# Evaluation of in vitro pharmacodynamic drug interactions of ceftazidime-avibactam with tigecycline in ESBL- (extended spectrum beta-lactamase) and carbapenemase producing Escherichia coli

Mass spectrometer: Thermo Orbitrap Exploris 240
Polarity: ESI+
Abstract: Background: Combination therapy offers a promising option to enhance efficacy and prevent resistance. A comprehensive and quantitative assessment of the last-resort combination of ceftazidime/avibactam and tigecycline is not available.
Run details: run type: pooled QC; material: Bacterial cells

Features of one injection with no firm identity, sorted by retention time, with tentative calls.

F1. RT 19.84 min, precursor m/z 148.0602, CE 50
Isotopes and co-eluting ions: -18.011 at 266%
40.521 (21%)  43.635 (18%)  44.049 (19%) [C2H6N+]  49.385 (18%)  56.049 (26%) [C3H6N+ (loss of C2H4O4)]  84.044 (100%) [C4H6NO+ (loss of CH2O2 + H2O)]
ID: C5H10NO4+; most likely C5H9NO4 as [M+H]+. No structure assigned. Likely class: Carboxylic acids and derivatives.
Candidates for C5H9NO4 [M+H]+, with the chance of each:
glutamic acid, NC(CCC(=O)O)C(=O)O: 0.37
4-Hydroxyglutamate semialdehyde, NC(CC(O)C=O)C(=O)O: 0.04
something else: 0.59

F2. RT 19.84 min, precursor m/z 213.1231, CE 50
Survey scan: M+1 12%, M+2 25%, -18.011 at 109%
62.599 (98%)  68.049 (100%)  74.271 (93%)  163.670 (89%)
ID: The ion is C10H17N2O3+. This scan alone may not settle the call. Some main peaks are unassigned, so the spectrum may be mixed.

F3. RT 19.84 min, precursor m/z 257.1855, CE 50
66.567 (14%)  66.674 (14%)  70.065 (34%) [C4H8N+]  98.060 (50%) [C5H8NO+]  98.096 (100%) [C6H12N+]  101.603 (15%)  180.439 (15%)  228.410 (90%)
ID: Tentative composition C13H25N2O3+. The spectrum may be mixed.

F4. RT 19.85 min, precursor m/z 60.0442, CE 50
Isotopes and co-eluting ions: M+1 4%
42.034 (2%) [C2H4N+ (loss of H2O)]  43.018 (39%) [C2H3O+ (loss of NH3)]  60.044 (100%) [C2H6NO+ (precursor)]
ID: The ion is C2H6NO+. Likely class: Carboximidic acids and derivatives.

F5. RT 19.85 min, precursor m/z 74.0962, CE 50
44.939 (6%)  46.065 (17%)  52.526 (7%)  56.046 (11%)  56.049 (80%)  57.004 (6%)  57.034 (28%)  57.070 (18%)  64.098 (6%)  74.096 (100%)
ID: C4H12N+; most likely C4H11N as [M+H]+. No structure assigned. The spectrum may be mixed.

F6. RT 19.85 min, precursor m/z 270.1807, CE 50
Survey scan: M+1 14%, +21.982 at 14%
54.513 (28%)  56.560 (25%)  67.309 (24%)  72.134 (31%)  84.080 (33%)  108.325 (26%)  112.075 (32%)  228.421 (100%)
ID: C13H24N3O3+; most likely C13H23N3O3 as [M+H]+. No structure assigned. Some main peaks are unassigned, so the spectrum may be mixed.

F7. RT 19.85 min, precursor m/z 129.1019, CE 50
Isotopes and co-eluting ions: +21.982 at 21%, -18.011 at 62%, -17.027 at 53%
68.990 (12%)  83.061 (18%) [C4H7N2+ (loss of C2H6O)]  83.068 (11%)  84.044 (24%) [C4H6NO+ (loss of C2H7N)]  84.081 (100%) [C5H10N+ (loss of CH3NO)]  92.869 (11%)  99.867 (12%)  129.102 (21%) [C6H13N2O+ (precursor)]
ID: C6H13N2O+; most likely C6H12N2O as [M+H]+. No structure assigned.
Candidates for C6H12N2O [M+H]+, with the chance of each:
NC1CCCCNC1=O: 0.25
Piperidine-2-carboxamide, NC(=O)C1CCCCN1: 0.06
5-(dimethylamino)pyrrolidin-2-one, CN(C)C1CCC(=O)N1: 0.05
something else: 0.64

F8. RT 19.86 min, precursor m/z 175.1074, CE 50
43.018 (69%) [C2H3O+]  70.065 (100%) [C4H8N+]  72.081 (90%) [C4H10N+]  74.033 (71%)  166.113 (67%)
ID: C7H15N2O3+; most likely C7H14N2O3 as [M+H]+. No structure assigned. The spectrum may be mixed.
Candidates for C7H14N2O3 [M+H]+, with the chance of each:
CCC(NC)C(=O)NCC(=O)O (in silico): 0.10
something else: 0.90

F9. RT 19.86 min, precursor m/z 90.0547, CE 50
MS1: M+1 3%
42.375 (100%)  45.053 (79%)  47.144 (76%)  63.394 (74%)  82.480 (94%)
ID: The ion is C3H8NO2+. This scan alone may not settle the call. Some main peaks are unassigned, so the spectrum may be mixed.

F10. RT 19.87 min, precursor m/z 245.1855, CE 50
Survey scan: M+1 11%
54.284 (5%)  70.065 (25%) [C4H8N+]  77.335 (4%)  86.096 (100%) [C5H12N+]  137.641 (4%)  185.131 (5%)  228.410 (9%)  228.435 (6%)
ID: The ion is C12H25N2O3+. Likely class: Carboxylic acids and derivatives.

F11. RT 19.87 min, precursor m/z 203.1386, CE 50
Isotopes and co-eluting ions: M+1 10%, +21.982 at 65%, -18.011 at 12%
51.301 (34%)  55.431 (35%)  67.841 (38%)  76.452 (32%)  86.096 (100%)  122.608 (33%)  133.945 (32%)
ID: The ion is C9H19N2O3+. This scan alone may not settle the call. Some main peaks are unassigned, so the spectrum may be mixed.

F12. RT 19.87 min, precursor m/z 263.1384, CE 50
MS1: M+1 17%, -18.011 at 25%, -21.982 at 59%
52.939 (6%)  61.013 (7%)  70.065 (100%) [C4H8N+]  121.054 (7%)  221.967 (8%)  259.966 (8%)
ID: C14H19N2O3+; most likely C14H18N2O3 as [M+H]+. No structure assigned. This scan alone may not settle the call.
Candidates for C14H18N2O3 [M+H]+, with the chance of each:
Prolylyphenylalanine, O=C(O)C(Cc1ccccc1)NC(=O)C1CCCN1: 0.10
something else: 0.90

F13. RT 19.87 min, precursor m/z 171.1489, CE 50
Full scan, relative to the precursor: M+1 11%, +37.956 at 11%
43.923 (77%)  46.065 (100%) [C2H8N+]  47.000 (56%)  51.050 (68%)  55.054 (87%) [C4H7+]  72.081 (50%) [C4H10N+ (loss of C5H9NO)]  80.012 (62%)  84.044 (72%) [C4H6NO+ (loss of C5H13N)]  89.071 (95%) [C3H9N2O+ (loss of C6H10)]  133.172 (70%)
ID: C9H19N2O+; most likely C9H18N2O as [M+H]+. No structure assigned.
Candidates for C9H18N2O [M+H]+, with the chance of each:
1-Cyclohexyl-3-ethylurea, CCNC(=O)NC1CCCCC1: 0.19
something else: 0.81

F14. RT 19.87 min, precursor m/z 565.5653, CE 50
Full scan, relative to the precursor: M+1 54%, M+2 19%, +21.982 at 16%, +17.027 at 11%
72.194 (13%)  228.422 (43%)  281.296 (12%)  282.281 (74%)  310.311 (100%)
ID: C36H73N2O2+; most likely C36H72N2O2 as [M+H]+. No structure assigned.

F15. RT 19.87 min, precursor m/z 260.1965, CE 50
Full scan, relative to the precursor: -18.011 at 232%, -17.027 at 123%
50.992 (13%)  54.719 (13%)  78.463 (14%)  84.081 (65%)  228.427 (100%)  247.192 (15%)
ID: Tentative composition C12H26N3O3+. Some main peaks are unassigned, so the spectrum may be mixed.
